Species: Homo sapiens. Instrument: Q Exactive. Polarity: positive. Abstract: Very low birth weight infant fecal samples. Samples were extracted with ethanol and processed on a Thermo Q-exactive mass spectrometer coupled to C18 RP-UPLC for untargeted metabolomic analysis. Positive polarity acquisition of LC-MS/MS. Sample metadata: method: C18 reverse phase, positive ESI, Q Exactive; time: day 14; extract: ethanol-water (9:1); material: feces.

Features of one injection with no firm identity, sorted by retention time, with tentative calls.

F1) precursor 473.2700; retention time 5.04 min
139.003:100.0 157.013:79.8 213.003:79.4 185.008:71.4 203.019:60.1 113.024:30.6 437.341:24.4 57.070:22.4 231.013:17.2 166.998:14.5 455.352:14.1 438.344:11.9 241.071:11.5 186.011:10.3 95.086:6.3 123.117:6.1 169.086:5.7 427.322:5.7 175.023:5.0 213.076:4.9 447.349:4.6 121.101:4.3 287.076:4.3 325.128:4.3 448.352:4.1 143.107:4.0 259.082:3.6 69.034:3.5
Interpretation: Low-mass fragments fit 123.117 C9H15+, 113.024 C5H5O3+, 95.086 C7H11+, 57.070 C4H9+.

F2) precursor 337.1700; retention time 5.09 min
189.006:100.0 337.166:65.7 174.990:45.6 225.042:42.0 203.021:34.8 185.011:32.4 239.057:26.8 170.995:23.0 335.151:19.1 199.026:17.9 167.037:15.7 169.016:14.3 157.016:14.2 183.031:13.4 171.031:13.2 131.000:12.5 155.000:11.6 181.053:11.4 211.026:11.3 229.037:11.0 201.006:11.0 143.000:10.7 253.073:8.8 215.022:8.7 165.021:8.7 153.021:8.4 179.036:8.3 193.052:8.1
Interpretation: Probably not a sample metabolite as such: nickel adduct ion, NiC15H35O2S+. Confidence 0.66.

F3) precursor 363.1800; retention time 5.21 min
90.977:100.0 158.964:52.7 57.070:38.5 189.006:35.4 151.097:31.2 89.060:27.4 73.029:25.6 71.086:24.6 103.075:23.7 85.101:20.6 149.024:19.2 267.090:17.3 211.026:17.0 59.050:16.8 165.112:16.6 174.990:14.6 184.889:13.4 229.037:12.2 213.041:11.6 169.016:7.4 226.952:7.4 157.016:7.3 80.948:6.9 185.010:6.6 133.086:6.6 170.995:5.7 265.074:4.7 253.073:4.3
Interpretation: Ion formula probably C18H28NaO6+. This spectrum alone may not be enough to confirm it. Some main peaks are unassigned, so the spectrum may be mixed.

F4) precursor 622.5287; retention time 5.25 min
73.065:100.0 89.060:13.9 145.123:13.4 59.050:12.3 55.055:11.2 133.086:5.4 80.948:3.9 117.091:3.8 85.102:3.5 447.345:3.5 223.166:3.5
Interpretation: Candidate ion formulas, none certain: C34H72NO8+, score 0.18. Low-mass fragments fit 145.123 C8H17O2+, 89.060 C4H9O2+, 73.065 C4H9O+, 59.050 C3H7O+, 55.055 C4H7+.

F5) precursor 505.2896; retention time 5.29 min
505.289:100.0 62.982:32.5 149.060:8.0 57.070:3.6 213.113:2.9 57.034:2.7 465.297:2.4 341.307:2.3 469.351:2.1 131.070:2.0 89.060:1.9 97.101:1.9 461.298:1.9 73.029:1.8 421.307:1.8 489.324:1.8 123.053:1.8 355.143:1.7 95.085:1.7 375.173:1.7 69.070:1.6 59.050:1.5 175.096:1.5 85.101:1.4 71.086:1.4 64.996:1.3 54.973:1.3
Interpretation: Low-mass fragments fit 97.101 C7H13+, 95.085 C7H11+, 89.060 C4H9O2+, 73.029 C3H5O2+, 57.070 C4H9+, 57.034 C3H5O+.

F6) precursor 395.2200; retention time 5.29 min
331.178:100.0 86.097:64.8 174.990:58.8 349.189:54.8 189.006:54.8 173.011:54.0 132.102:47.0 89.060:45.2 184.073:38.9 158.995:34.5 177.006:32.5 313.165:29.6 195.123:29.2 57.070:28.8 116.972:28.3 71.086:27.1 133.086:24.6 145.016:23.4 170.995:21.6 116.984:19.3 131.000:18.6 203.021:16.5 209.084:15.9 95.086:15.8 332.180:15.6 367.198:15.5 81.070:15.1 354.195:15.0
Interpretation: Low-mass fragments fit 95.086 C7H11+, 89.060 C4H9O2+, 86.097 C5H12N+, 81.070 C6H9+, 71.086 C5H11+, 57.070 C4H9+. Possible markers: 89.060 (polyethylene glycol unit).

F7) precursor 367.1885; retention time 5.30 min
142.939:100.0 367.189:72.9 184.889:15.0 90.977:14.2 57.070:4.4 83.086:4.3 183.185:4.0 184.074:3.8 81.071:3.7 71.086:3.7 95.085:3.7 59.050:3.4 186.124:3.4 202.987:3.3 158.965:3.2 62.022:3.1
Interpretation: Ion formula probably C16H32O7P+. This spectrum alone may not be enough to confirm it. Some main peaks are unassigned, so the spectrum may be mixed.

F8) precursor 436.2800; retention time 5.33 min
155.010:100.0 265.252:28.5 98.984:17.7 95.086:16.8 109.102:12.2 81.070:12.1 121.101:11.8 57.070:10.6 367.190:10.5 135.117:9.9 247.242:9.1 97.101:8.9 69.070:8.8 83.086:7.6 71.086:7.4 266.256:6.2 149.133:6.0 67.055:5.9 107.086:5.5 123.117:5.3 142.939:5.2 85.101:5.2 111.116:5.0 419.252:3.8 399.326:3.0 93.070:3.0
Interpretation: Ion formula probably C21H43NO6P+. Confidence 0.89.
Peak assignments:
57.070 C4H9+
67.055 C5H7+
69.070 C5H9+
71.086 C5H11+
81.070 C6H9+
83.086 C6H11+
85.101 C6H13+
95.086 C7H11+
97.101 C7H13+
98.984 H4O4P+
107.086 C8H11+
109.102 C8H13+
111.116 C8H15+
121.101 C9H13+
123.117 C9H15+
135.117 C10H15+
149.133 C11H17+
155.010 C3H8O5P+
247.242 C18H31+
265.252 C18H33O+

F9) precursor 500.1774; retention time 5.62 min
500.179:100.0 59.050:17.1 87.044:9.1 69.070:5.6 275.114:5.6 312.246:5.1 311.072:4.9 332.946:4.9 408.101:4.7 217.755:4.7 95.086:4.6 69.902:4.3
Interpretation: Ion formula probably C26H27N3NaO6+. This ion alone may not settle the call. Confidence 0.52.
Peak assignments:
59.050 C3H7O+
69.070 C5H9+
87.044 C4H7O2+
95.086 C7H11+
275.114 C13H18NNaO4+•
311.072 C21H11O3+
500.179 C26H27N3NaO6+ (precursor)

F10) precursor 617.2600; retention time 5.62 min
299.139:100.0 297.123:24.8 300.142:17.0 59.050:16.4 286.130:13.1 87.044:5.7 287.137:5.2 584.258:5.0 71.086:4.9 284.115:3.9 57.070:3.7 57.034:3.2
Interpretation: Ion formula probably C33H37N4O8+. Confidence 0.70.
Peak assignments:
59.050 C3H7O+
71.086 C5H11+
87.044 C4H7O2+
286.130 C13H20NO6+
297.123 C17H17N2O3+
299.139 C17H19N2O3+

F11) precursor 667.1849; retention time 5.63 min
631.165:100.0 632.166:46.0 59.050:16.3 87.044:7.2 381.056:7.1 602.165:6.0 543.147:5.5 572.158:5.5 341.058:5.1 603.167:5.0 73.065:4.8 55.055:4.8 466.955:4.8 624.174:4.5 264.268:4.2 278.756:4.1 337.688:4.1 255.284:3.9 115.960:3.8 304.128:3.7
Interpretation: Neutral losses: 2 H2O to 631.165. Low-mass fragments fit 87.044 C4H7O2+, 59.050 C3H7O+.

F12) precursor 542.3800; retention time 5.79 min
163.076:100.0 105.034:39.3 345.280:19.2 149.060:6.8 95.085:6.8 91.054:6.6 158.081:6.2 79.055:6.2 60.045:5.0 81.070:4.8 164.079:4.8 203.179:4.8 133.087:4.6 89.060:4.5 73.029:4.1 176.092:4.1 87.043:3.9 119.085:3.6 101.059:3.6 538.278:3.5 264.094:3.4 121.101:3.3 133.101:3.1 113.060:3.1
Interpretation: Candidate ion formulas, none certain: C28H52N3O7+, score 0.10. Low-mass fragments fit 95.085 C7H11+, 91.054 C7H7+, 79.055 C6H7+, 60.045 C2H6NO+.

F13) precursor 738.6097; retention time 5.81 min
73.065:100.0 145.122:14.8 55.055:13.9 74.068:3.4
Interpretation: Ion formula probably C40H84NO10+. This ion alone may not settle the call. Confidence 0.74.
Peak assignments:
55.055 C4H7+
73.065 C4H9O+
145.122 C8H17O2+

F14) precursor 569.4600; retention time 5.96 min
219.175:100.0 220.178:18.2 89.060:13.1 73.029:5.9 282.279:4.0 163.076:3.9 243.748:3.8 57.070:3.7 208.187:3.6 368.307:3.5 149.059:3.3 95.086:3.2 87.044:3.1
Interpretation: Low-mass fragments fit 89.060 C4H9O2+, 73.029 C3H5O2+.

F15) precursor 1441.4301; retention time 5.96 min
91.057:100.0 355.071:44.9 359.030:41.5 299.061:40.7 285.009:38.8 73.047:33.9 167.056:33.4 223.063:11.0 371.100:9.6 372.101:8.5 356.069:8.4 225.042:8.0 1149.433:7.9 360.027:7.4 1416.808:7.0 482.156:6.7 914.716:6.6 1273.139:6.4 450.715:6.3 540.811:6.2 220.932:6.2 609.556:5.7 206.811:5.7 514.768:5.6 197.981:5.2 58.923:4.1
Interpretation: Reads as siloxane background ion. Confidence 0.95.
